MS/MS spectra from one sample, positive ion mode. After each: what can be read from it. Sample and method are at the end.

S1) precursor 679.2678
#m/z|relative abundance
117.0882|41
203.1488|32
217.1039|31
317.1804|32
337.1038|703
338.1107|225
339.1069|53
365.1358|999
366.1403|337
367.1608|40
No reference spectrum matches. No formula scored well. Elutes at 7.2 min.

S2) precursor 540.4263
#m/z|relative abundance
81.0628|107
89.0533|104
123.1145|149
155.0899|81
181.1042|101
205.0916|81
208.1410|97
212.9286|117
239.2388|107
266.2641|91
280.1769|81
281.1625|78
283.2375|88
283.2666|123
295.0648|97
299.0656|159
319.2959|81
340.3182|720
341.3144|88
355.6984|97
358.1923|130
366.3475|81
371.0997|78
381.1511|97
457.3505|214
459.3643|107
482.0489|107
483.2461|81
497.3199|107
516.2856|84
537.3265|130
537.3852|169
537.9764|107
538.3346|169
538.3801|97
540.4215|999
Best ion formula, uncertain: C31H58NO6+. Elutes at 5.3 min.

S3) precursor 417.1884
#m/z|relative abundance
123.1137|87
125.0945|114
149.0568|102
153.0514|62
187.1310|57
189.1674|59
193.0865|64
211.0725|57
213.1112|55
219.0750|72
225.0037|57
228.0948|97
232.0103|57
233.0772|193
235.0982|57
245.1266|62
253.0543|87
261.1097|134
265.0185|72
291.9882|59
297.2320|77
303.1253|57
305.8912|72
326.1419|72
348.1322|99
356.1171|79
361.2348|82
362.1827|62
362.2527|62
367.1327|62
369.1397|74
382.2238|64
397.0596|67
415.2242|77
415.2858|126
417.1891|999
Best ion formula, uncertain: C21H30NaO7+. Elutes at 3.6 min.

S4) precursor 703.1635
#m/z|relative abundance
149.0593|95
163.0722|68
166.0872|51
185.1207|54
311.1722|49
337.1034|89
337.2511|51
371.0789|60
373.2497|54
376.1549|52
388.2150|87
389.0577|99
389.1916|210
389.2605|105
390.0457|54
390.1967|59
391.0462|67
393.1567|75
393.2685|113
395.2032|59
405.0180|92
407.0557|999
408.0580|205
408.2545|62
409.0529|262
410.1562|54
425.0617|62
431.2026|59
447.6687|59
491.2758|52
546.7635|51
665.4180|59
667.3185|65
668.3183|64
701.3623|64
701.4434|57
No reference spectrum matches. Ranked ion formulas (unconfirmed): C28H35N2O17S+, score 0.15. Elutes at 4.2 min.

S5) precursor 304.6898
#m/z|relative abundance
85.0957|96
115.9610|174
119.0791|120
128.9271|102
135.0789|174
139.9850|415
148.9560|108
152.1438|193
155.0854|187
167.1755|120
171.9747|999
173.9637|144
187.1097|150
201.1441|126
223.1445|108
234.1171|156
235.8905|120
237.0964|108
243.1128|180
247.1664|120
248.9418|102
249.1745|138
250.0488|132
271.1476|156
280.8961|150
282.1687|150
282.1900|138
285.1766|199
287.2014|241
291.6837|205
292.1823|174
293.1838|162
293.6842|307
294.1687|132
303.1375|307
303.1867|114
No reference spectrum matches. No formula scored well. Elutes at 6.1 min.

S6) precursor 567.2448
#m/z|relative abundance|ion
140.0455|50|
181.0476|999|C9H9O4+
182.0520|40|
189.1268|42|C13H17O+
191.0694|36|
199.0588|101|C9H11O5+
207.1349|121|C13H19O2+
208.1372|42|
229.0822|49|
235.0936|32|
295.1192|31|
325.0954|91|
326.0942|37|
337.1053|95|
343.1022|204|C15H19O9+
344.1169|64|
388.2558|36|
439.6755|40|
460.2087|38|
487.0994|33|
556.2535|46|
565.1596|42|
565.2918|37|
Best ion formula, uncertain: C28H39O12+. This scan alone may not settle the call. Elutes at 2.9 min.

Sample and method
Organism: Homo sapiens
Acquired on: maXis
Material: skin
Clinical group: healthy
Project: DrugMetabolism
